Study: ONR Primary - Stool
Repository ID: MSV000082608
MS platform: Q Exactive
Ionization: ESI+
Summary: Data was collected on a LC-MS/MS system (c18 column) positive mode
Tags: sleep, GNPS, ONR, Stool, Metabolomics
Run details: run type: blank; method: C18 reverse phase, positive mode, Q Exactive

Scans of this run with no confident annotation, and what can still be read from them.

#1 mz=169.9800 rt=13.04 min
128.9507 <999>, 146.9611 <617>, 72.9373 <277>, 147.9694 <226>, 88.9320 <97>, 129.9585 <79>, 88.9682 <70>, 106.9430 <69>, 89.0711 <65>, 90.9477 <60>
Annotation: Likely inorganic or metal-containing ion. Confidence 0.80.

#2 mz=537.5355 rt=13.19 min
282.2785 <999> [C18H36NO+], 281.2945 <408> [C18H37N2+], 299.3061 <275> [C18H39N2O+], 280.1546 <62>
Annotation: [M+H]+ of C34H68N2O2; a weak lead is N-[2-(hexadecanoylamino)ethyl]hexadecanamide, CCCCCCCCCCCCCCCC(=O)NCCNC(=O)CCCCCCCCCCCCCCC or something close to it. Confidence 0.51.
Possible structures for C34H68N2O2 [M+H]+ (probability): N-[2-(hexadecanoylamino)ethyl]hexadecanamide, CCCCCCCCCCCCCCCC(=O)NCCNC(=O)CCCCCCCCCCCCCCC 0.42; 2-hexyl-N-[2-(2-hexyldecanoylamino)ethyl]decanamide, CCCCCCCCC(CCCCCC)C(=O)NCCNC(=O)C(CCCCCC)CCCCCCCC 0.04; other 0.54

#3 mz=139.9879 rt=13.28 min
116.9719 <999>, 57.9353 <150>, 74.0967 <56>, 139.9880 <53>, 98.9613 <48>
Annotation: Likely nickel adduct ion: NiC4H6N2+. Confidence 0.60.

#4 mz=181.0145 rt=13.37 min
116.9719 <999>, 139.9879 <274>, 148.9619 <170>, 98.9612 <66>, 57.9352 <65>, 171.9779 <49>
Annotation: Likely inorganic or metal-containing ion. Confidence 0.80.

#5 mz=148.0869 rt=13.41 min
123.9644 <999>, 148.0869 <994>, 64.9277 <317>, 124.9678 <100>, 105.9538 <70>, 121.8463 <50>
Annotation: Best ion formula, uncertain: C8H10N3+. A better scan would help confirm this. Some main peaks are unassigned, so the spectrum may be mixed.

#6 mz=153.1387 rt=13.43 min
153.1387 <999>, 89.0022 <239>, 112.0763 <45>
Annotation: Best ion formula, uncertain: C9H17N2+. A better scan would help confirm this.

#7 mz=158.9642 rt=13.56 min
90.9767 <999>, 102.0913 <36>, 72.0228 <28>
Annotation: Likely salt cluster ion: C2H2O4Na3+. A better scan would help confirm this. Confidence 0.95.

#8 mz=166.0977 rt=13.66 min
124.0870 <999> [C6H10N3+ (C2H2O lost)], 166.0974 <458> [C8H12N3O+ precursor], 125.0822 <355>, 83.0606 <137> [C4H7N2+ (C4H5NO lost)], 148.0874 <137> [C8H10N3+ (H2O lost)], 125.0712 <134> [C6H9N2O+ (C2H3N lost)], 84.0446 <55> [C4H6NO+ (C4H6N2 lost)], 149.0818 <38>, 84.9459 <34>, 102.9562 <30>
Annotation: C8H12N3O+; most likely C8H11N3O as [M+H]+. No structure assigned. Confidence 0.88.
Possible structures for C8H11N3O [M+H]+ (probability): N-(2,5-dimethylpyrimidin-4-yl)acetamide, CC(=O)Nc1nc(C)ncc1C (in silico) 0.09; CC(=O)Nc1cnc(C)nc1C (in silico) 0.04; CC(=O)Nc1nc(C)cnc1C (in silico) 0.04; other 0.83

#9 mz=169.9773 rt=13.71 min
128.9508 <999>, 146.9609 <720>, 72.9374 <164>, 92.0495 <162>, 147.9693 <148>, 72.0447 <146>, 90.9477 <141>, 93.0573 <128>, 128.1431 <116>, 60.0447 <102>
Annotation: Likely inorganic or metal-containing ion. Confidence 0.80.

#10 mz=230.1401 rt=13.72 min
230.1406 <999> [C12H16N5+ precursor], 148.0871 <288> [C8H10N3+ (C4H6N2 lost)], 189.1128 <63> [C10H13N4+ (C2H3N lost)], 172.0874 <57> [C10H10N3+ (C2H6N2 lost)], 119.9523 <55>, 211.1266 <43>, 75.8948 <41>
Annotation: C12H16N5+; most likely C12H15N5 as [M+H]+. No structure assigned. Confidence 0.90.
Possible structures for C12H15N5 [M+H]+ (probability): Cc1cc(Nc2cc(C)nc(C)n2)nc(C)n1 0.16; other 0.84

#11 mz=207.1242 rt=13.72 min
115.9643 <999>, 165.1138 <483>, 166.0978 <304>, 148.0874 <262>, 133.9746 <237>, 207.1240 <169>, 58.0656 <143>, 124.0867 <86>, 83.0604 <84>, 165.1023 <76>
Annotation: Ion formula C10H15N4O+; adduct and structure open.

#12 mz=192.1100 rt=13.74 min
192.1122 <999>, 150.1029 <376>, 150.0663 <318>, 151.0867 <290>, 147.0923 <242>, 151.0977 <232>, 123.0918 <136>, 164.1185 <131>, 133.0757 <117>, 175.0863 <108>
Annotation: Unassigned.

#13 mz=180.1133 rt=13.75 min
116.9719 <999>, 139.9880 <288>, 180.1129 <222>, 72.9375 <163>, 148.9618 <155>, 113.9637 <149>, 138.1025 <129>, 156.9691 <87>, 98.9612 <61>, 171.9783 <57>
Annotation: Best ion formula, uncertain: C9H14N3O+. Another ion of the same compound would help confirm this. Some main peaks are unassigned, so the spectrum may be mixed.

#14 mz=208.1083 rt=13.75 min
166.0976 <999> [C8H12N3O+ (C2H2O lost)], 117.9596 <865>, 208.1074 <759> [C10H14N3O2+ precursor], 149.0711 <415> [C8H9N2O+ (C2H5NO lost)], 84.0447 <348> [C4H6NO+], 165.1139 <342>, 190.0975 <341> [C10H12N3O+ (H2O lost)], 167.0804 <328>, 124.0868 <316> [C6H10N3+ (C4H4O2 lost)], 150.0661 <292> [C7H8N3O+ (C3H6O lost)]
Annotation: Best ion formula, uncertain: C10H14N3O2+. Confidence 0.52.

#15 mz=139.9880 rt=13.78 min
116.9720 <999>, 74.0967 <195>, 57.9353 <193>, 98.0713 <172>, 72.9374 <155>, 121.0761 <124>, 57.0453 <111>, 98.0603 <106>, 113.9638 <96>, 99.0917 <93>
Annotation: Likely nickel adduct ion: NiC4H6N2+. Confidence 0.60.

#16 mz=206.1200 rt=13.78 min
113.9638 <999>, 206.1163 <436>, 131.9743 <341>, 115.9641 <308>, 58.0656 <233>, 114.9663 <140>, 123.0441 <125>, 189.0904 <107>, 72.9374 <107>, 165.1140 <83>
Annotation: No annotation.

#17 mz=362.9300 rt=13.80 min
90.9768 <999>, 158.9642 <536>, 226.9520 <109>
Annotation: Likely salt cluster ion: C2H9O10SNa6+. Confidence 0.97.

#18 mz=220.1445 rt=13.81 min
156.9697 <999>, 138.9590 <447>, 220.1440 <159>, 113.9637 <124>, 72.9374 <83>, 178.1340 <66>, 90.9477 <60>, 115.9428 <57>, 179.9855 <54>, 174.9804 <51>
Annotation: Best ion formula, uncertain: C12H18N3O+. Another ion of the same compound would help confirm this. Some main peaks are unassigned, so the spectrum may be mixed.

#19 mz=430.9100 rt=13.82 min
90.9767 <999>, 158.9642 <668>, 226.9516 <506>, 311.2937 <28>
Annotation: Likely inorganic or metal-containing ion. Confidence 0.80.

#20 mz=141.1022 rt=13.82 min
141.1023 <999> [C7H13N2O+ precursor], 99.0917 <761> [C5H11N2+ (C2H2O lost)], 118.9674 <562>, 59.0609 <258> [C2H7N2+ (C5H6O lost)], 74.0967 <172> [C4H12N+ (C3HNO lost)], 83.0493 <170> [C5H7O+ (C2H6N2 lost)], 100.0757 <157> [C5H10NO+ (C2H3N lost)], 72.9374 <152>, 82.0653 <124> [C5H8N+ (C2H5NO lost)], 113.9640 <120>
Annotation: C7H13N2O+; most likely C7H12N2O as [M+H]+. No structure assigned. Confidence 0.88.

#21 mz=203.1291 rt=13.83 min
203.1296 <999> [C11H15N4+ precursor], 111.9685 <330>, 186.1029 <202> [C11H12N3+ (NH3 lost)], 162.1028 <197> [C9H12N3+ (C2H3N lost)], 129.9788 <141>, 112.9668 <125>, 122.0715 <120> [C6H8N3+ (C5H7N lost)], 121.9664 <109>, 161.1073 <99> [C10H13N2+ (CH2N2 lost)], 181.0038 <84>
Annotation: Best ion formula, uncertain: C11H15N4+. Confidence 0.56.

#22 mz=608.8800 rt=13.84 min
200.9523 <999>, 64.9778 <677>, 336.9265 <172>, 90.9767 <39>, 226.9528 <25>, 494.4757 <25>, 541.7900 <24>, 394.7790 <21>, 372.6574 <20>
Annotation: Likely inorganic or metal-containing ion. Confidence 0.80.

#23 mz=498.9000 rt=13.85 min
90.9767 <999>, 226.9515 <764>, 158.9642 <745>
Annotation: Likely salt cluster ion: C7H3O10F6Na6+. Confidence 0.96.

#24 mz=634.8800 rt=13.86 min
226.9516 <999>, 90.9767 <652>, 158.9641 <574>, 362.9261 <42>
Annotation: Likely inorganic or metal-containing ion. Confidence 0.80.

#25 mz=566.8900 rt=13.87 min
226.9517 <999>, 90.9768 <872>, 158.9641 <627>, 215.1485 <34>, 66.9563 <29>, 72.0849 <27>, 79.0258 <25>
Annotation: Likely inorganic or metal-containing ion. Confidence 0.80.

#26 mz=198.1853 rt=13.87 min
91.0543 <999> [C7H7+], 156.1749 <369> [C10H22N+ (C2H2O lost)], 198.1853 <325> [C12H24NO+ precursor], 83.0857 <253> [C6H11+], 115.9645 <149>, 60.0449 <134> [C2H6NO+], 69.0701 <85> [C5H9+], 55.0548 <77> [C4H7+], 139.1483 <68> [C10H19+ (C2H5NO lost)], 97.1013 <64> [C7H13+]
Annotation: C12H24NO+; most likely C12H23NO as [M+H]+. No structure assigned. Confidence 0.86.

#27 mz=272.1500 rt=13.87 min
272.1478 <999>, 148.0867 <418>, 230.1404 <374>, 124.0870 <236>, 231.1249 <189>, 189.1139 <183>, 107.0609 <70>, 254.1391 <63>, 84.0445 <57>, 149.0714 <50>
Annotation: Precursor loses H2O to 254.1391.

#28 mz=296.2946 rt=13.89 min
296.2942 <999> [C19H38NO+ precursor], 231.8998 <634>, 254.2842 <496> [C17H36N+ (C2H2O lost)], 83.0858 <410> [C6H11+], 208.8837 <300>, 69.0702 <259> [C5H9+], 60.0449 <246> [C2H6NO+], 213.8891 <242>, 97.1013 <237> [C7H13+], 111.1167 <207> [C8H15+]
Annotation: Ion formula C19H38NO+; adduct and structure open. A better scan would help confirm this. Confidence 0.94.

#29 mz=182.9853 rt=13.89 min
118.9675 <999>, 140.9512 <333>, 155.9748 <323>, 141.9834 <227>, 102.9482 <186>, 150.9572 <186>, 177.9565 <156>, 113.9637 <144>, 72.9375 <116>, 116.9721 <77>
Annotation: Likely inorganic or metal-containing ion. Confidence 0.80.

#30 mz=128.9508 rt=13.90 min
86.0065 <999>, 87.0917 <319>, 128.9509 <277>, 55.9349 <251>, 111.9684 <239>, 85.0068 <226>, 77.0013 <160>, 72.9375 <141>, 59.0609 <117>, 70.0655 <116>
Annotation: Likely inorganic or metal-containing ion. A better scan would help confirm this. Confidence 0.78.
